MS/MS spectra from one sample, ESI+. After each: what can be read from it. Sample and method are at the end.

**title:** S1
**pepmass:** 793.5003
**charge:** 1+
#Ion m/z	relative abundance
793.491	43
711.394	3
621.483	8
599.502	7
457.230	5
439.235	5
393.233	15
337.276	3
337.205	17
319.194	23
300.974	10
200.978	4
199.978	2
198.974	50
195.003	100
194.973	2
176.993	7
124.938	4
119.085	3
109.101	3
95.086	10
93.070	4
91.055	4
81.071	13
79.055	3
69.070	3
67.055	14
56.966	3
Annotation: C42H75NaO10P+; most likely C42H75O10P as [M+Na]+. No structure assigned. A better scan would help confirm this. (p = 0.86). Retention 9.5 min. Energy setting: 40.
Annotated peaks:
- 195.003: C3H9NaO6P+
- 176.993: C3H7NaO5P+
- 95.086: C7H11+
- 93.070: C7H9+
- 91.055: C7H7+
- 81.071: C6H9+
- 67.055: C5H7+

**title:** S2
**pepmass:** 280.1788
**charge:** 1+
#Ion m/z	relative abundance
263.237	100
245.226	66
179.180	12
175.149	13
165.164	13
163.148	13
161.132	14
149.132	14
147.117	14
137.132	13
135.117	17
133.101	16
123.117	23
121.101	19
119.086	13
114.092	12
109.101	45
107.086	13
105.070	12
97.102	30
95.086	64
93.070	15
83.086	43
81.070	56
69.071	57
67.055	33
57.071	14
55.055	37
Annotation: Low-mass fragments fit 163.148 C12H19+, 161.132 C12H17+, 149.132 C11H17+, 147.117 C11H15+, 137.132 C10H17+, 135.117 C10H15+, 133.101 C10H13+, 123.117 C9H15+, 121.101 C9H13+, 119.086 C9H11+, 114.092 C6H12NO+, 109.101 C8H13+, 107.086 C8H11+, 105.070 C8H9+, 97.102 C7H13+, 95.086 C7H11+, 93.070 C7H9+, 83.086 C6H11+, 81.070 C6H9+, 69.071 C5H9+, 67.055 C5H7+, 57.071 C4H9+, 55.055 C4H7+. No formula scored well. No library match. The spectrum may be mixed. Retention 9.5 min. Energy setting: 40.

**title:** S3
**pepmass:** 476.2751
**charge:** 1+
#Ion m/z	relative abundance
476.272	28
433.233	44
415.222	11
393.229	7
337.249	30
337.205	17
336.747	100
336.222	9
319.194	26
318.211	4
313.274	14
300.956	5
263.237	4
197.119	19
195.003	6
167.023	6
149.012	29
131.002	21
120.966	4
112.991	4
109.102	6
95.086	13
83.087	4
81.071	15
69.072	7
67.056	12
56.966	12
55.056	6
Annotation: Ion formula C21H44NNaO7P+; adduct and structure open. A better scan would help confirm this. The spectrum may be mixed. Retention 9.5 min. Energy setting: 40.

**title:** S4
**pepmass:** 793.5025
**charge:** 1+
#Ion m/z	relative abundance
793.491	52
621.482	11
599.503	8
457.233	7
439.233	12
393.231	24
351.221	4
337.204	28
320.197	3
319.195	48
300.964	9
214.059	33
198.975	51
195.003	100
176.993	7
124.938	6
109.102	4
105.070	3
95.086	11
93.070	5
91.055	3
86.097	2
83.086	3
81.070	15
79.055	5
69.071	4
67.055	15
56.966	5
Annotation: C42H75NaO10P+; most likely C42H75O10P as [M+Na]+. No structure assigned. A better scan would help confirm this. (p = 0.83). Retention 9.5 min. Energy setting: 40.
Annotated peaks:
- 457.233: C21H39NaO7P+
- 195.003: C3H9NaO6P+
- 176.993: C3H7NaO5P+
- 95.086: C7H11+
- 93.070: C7H9+
- 81.070: C6H9+
- 79.055: C6H7+
- 69.071: C5H9+
- 67.055: C5H7+

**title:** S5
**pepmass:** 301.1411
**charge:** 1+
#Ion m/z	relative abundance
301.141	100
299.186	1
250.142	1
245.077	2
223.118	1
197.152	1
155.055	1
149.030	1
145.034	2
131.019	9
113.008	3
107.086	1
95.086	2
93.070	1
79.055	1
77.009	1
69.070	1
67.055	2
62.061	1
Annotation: Ion formula probably C16H22NaO4+. A better scan would help confirm this. The spectrum may be mixed. Retention 9.5 min. Energy setting: 40.

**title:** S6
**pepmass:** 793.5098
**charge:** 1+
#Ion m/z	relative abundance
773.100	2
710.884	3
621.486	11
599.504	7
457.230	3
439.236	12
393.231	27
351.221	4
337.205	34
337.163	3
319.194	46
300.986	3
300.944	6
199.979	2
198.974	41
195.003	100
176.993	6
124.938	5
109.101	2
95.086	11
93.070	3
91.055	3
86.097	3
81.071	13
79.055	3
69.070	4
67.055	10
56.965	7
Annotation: Ion formula probably C44H73O12+. This spectrum alone may not be enough to confirm it. Much of the strong signal is not assigned to this ion. Retention 9.5 min. Energy setting: 40.

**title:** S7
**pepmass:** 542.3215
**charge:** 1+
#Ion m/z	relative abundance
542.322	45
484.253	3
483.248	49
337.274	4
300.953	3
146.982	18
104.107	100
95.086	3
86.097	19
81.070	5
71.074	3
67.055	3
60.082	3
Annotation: C26H50NNaO7P+; most likely C26H50NO7P as [M+Na]+. No structure assigned. Class: Glycerophospholipids. (p = 0.97). Retention 9.5 min. Energy setting: 40.
Annotated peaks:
- 542.322: C26H50NNaO7P+ precursor
- 483.248: C23H41NaO7P+
- 146.982: C2H5NaO4P+
- 104.107: C5H14NO+
- 86.097: C5H12N+
- 81.070: C6H9+

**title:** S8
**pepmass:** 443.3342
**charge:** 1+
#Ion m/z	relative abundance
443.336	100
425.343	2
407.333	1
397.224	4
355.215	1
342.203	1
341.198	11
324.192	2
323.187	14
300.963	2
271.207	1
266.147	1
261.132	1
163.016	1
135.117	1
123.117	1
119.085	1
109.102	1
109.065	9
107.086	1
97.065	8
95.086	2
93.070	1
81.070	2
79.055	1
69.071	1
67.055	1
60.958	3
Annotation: Low-mass fragments fit 135.117 C10H15+, 123.117 C9H15+, 119.085 C9H11+, 109.102 C8H13+, 109.065 C7H9O+, 107.086 C8H11+, 97.065 C6H9O+, 95.086 C7H11+, 93.070 C7H9+, 81.070 C6H9+, 79.055 C6H7+, 69.071 C5H9+, 67.055 C5H7+. No formula scored well. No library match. Retention 9.5 min. Energy setting: 40.

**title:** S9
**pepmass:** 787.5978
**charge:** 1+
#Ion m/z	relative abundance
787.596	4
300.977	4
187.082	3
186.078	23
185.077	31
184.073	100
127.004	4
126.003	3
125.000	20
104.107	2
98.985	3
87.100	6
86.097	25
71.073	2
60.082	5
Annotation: Low-mass fragments fit 86.097 C5H12N+, 60.082 C3H10N+. No formula scored well. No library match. Retention 9.5 min. Energy setting: 40.

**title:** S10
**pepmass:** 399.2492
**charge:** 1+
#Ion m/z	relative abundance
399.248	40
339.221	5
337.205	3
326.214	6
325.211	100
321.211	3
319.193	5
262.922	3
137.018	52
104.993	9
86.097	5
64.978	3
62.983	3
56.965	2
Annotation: Low-mass fragments fit 86.097 C5H12N+. No formula scored well. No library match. Retention 9.5 min. Energy setting: 40.

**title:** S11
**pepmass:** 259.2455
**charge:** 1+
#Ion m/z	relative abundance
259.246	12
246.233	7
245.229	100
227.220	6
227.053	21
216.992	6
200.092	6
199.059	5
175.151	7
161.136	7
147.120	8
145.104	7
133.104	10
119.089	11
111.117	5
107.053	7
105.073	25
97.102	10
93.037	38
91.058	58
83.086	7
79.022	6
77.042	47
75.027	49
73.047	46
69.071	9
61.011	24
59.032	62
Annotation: No formula scored well. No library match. Retention 9.5 min. Energy setting: 40.

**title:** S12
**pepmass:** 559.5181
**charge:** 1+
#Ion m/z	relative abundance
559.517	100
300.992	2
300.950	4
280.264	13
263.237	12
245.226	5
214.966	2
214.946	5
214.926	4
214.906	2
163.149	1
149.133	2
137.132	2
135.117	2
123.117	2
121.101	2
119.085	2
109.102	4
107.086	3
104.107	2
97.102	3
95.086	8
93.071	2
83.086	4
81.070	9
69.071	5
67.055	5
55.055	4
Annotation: The ion at 280.264 would be the monomer if this is a proton-bound dimer. Low-mass fragments fit 163.149 C12H19+, 149.133 C11H17+, 137.132 C10H17+, 135.117 C10H15+, 123.117 C9H15+, 121.101 C9H13+, 119.085 C9H11+, 109.102 C8H13+, 107.086 C8H11+, 104.107 C5H14NO+, 97.102 C7H13+, 95.086 C7H11+, 93.071 C7H9+, 83.086 C6H11+, 81.070 C6H9+, 69.071 C5H9+, 67.055 C5H7+, 55.055 C4H7+. Formula candidates: C36H67N2O2+ (score 0.15, explains 74%). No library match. Retention 9.5 min. Energy setting: 40.

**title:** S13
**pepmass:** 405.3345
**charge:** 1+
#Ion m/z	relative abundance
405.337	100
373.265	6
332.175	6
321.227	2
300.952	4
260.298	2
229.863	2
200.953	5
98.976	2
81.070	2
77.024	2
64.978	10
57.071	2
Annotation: Low-mass fragments fit 81.070 C6H9+, 77.024 C2H5O3+, 57.071 C4H9+. No formula scored well. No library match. Retention 9.5 min. Energy setting: 40.

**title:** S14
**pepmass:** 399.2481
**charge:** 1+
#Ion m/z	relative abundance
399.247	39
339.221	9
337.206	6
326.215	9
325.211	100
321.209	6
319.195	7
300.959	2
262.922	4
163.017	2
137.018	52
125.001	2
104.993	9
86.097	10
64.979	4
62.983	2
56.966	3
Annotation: Low-mass fragments fit 86.097 C5H12N+. No formula scored well. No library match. Retention 9.5 min. Energy setting: 40.

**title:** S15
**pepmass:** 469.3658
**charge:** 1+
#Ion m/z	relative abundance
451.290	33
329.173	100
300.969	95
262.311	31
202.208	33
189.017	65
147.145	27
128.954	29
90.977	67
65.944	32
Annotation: Ion formula C29H50NaO3+; adduct and structure open. This ion alone may not settle the call. The spectrum may be mixed. Retention 9.5 min. Energy setting: 40.

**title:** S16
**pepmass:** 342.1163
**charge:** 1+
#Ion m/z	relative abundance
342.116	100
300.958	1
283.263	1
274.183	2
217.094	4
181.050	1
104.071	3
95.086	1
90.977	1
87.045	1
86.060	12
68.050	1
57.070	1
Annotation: Low-mass fragments fit 104.071 C4H10NO2+, 87.045 C4H7O2+, 86.060 C4H8NO+, 57.070 C4H9+. No formula scored well. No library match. Retention 9.5 min. Energy setting: 40.

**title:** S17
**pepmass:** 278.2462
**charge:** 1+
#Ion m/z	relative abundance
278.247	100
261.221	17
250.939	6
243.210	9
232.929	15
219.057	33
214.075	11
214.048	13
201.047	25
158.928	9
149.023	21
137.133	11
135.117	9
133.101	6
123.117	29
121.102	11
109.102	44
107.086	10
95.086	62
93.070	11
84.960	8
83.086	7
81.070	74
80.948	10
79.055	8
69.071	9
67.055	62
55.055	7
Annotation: [M+Na]+ of C16H33NO; probably Palmitamide, CCCCCCCCCCCCCCCC(N)=O or a near isomer. Class: Fatty Acyls. This ion alone may not settle the call. (p = 0.81). Retention 9.5 min. Energy setting: 40.
Annotated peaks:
- 278.247: C16H33NNaO+ precursor
- 137.133: C10H17+
- 135.117: C10H15+
- 123.117: C9H15+
- 121.102: C9H13+
- 109.102: C8H13+
- 107.086: C8H11+
- 95.086: C7H11+
- 93.070: C7H9+
- 83.086: C6H11+
- 81.070: C6H9+
- 79.055: C6H7+
- 69.071: C5H9+
- 67.055: C5H7+
- 55.055: C4H7+

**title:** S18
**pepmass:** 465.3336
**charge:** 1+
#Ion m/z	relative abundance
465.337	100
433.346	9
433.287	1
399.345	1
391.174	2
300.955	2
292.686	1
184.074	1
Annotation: Ion formula C29H46NaO3+; adduct and structure open. This ion alone may not settle the call. Retention 9.5 min. Energy setting: 40.

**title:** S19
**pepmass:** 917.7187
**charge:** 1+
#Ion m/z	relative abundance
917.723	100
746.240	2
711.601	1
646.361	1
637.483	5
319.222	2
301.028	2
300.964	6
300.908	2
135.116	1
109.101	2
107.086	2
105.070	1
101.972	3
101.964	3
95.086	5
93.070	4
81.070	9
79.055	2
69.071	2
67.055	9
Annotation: Ion formula probably C57H98NaO7+. Retention 9.5 min. Energy setting: 40.
Annotated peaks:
- 917.723: C57H98NaO7+ precursor
- 109.101: C8H13+
- 107.086: C8H11+
- 105.070: C8H9+
- 95.086: C7H11+
- 93.070: C7H9+
- 81.070: C6H9+
- 79.055: C6H7+
- 69.071: C5H9+
- 67.055: C5H7+

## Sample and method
Organism or sample type: Triticum aestivum
Instrument: Thermo Q Exactive HF-X Orbitrap
Strain: Zhoumai 22
Extract: 80% methanol
Method: positive polarity, C18
Material: grain
Sample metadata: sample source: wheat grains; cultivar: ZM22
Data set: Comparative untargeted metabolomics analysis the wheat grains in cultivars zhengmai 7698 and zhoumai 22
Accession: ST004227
